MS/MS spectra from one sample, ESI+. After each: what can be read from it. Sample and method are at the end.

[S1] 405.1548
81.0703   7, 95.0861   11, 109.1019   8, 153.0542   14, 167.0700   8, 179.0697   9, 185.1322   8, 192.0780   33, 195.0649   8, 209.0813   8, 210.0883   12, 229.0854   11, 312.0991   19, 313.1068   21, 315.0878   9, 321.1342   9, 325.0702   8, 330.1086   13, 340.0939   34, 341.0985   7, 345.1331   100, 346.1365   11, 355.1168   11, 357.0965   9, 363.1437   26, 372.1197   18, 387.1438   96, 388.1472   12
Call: By mass alone: 109.1019 C8H13+, 95.0861 C7H11+, 81.0703 C6H9+. Formula: undetermined. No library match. It comes off at 6.2 min.

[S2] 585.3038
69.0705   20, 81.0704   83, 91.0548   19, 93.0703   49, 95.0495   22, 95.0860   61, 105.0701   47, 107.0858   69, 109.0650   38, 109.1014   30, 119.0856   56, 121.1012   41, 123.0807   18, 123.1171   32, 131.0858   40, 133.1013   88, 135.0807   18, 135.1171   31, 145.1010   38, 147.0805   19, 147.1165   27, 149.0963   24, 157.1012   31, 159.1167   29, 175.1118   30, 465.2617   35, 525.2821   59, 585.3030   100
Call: By mass alone: 159.1167 C12H15+, 157.1012 C12H13+, 149.0963 C10H13O+, 145.1010 C11H13+, 135.0807 C9H11O+, 133.1013 C10H13+, 131.0858 C10H11+, 123.1171 C9H15+, 123.0807 C8H11O+, 119.0856 C9H11+, 109.1014 C8H13+, 109.0650 C7H9O+, 107.0858 C8H11+, 105.0701 C8H9+, 95.0860 C7H11+, 95.0495 C6H7O+, 93.0703 C7H9+, 91.0548 C7H7+, 81.0704 C6H9+, 69.0705 C5H9+. Formula: undetermined. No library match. It comes off at 6.2 min.

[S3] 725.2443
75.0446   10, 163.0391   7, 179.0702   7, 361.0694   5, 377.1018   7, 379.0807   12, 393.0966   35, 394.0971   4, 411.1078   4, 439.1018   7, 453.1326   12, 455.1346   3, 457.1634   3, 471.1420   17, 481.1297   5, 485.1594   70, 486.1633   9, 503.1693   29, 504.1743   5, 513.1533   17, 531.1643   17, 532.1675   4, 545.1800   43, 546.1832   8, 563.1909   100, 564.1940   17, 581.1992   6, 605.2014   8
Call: By mass alone: 75.0446 C3H7O2+. Formula: undetermined. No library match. It comes off at 6.2 min.

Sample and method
Species: Euphorbiaceae
Mass spectrometer: Q-Exactive Plus
Preparation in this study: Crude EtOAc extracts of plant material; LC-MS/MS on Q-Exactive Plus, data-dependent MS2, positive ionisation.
Extract: ethyl acetate
Material: plant crude extract
Setting: New Caledonia
Method: Q-Exactive Plus, ddMS2, positive mode
Project: New Caledonian Euphorbiaceae part2
